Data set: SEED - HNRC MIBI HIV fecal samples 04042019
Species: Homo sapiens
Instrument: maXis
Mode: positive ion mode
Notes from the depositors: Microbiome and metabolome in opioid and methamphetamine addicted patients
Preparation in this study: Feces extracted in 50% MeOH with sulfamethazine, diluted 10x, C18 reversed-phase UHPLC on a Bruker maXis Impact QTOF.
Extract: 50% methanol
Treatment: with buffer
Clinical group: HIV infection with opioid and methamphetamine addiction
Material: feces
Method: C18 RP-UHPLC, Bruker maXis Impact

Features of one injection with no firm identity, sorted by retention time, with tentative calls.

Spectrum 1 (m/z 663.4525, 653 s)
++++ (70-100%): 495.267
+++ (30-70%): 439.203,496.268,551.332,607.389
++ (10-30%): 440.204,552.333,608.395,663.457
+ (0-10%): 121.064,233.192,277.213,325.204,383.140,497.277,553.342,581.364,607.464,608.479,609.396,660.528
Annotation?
Likely Tris(2,4-di-tert-butylphenyl)phosphate, CC(C)(C)c1ccc(OP(=O)(Oc2ccc(C(C)(C)C)cc2C(C)(C)C)Oc2ccc(C(C)(C)C)cc2C(C)(C)C)c(C(C)(C)C)c1 (C42H63O4P, [M+H]+).

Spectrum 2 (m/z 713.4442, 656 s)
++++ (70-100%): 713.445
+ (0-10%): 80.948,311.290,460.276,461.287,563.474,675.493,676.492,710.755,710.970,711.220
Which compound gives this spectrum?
Ion formula probably C37H62N4NaO8+.

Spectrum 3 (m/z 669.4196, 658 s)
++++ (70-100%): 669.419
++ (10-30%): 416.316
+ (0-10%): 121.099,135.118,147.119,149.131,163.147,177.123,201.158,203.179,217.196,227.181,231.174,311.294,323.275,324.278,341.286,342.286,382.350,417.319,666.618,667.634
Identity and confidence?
Ion formula probably C34H62NaO11+. Another ion of the same compound would help confirm this.

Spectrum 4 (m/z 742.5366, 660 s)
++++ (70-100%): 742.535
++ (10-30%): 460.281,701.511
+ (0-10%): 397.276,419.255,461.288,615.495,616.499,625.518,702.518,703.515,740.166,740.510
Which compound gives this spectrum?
Ion formula probably C39H78NNaO8P+. A better scan would help confirm this. (p = 0.72).
Peak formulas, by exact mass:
419.255 C21H40O6P+
460.281 C23H43NO6P+
742.535 C39H78NNaO8P+ precursor

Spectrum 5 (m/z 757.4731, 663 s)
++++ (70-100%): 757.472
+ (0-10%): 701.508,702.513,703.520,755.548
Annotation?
Ion formula probably C39H70N2O10P+. A better scan would help confirm this.

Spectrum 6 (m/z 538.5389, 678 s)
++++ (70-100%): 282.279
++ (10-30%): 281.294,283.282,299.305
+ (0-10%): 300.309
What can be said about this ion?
[M+H]+ of C34H68N2O2; a weak lead is N-[2-(hexadecanoylamino)ethyl]hexadecanamide, CCCCCCCCCCCCCCCC(=O)NCCNC(=O)CCCCCCCCCCCCCCC or something close to it. Class: Fatty Acyls. The selected precursor is its M+1 isotope peak. (p = 0.56)

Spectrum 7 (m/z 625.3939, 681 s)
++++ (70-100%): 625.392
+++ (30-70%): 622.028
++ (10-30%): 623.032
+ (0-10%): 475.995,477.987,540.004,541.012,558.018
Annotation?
Ion formula probably C34H57O10+. The call may need more than this one scan.

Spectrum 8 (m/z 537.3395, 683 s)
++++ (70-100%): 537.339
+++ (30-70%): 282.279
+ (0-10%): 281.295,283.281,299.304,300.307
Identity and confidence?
Ion formula probably C28H50NaO8+. Another ion of the same compound would help confirm this.

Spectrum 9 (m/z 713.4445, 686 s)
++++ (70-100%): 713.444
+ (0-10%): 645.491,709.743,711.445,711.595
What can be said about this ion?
Composition C36H66NaO12+; not identified further. Another ion of the same compound would help confirm this.

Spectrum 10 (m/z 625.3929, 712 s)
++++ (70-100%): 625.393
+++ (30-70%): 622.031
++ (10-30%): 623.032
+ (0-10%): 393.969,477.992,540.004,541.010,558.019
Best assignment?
Ion formula probably C32H58NaO10+. Another ion of the same compound would help confirm this.

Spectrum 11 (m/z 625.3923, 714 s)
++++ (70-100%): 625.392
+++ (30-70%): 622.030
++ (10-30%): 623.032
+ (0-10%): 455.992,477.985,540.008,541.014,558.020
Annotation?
Ion formula probably C32H58NaO10+. Another ion of the same compound would help confirm this.

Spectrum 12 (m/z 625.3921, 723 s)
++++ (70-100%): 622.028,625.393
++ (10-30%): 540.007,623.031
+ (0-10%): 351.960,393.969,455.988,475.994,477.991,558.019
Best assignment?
Composition C32H58NaO10+; not identified further. Another ion of the same compound would help confirm this. Some main peaks are unassigned, so the spectrum may be mixed.

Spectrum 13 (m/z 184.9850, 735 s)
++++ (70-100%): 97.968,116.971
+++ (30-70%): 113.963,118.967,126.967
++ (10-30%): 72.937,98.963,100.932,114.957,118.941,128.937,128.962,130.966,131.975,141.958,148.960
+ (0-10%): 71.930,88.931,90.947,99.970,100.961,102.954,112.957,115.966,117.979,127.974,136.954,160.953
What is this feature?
Reads as inorganic or metal-containing ion. (p = 0.80)

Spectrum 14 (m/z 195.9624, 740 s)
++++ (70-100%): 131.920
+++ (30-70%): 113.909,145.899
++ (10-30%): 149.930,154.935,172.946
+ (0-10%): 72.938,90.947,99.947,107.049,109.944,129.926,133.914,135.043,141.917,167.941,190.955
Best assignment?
Reads as inorganic or metal-containing ion. (p = 0.80)
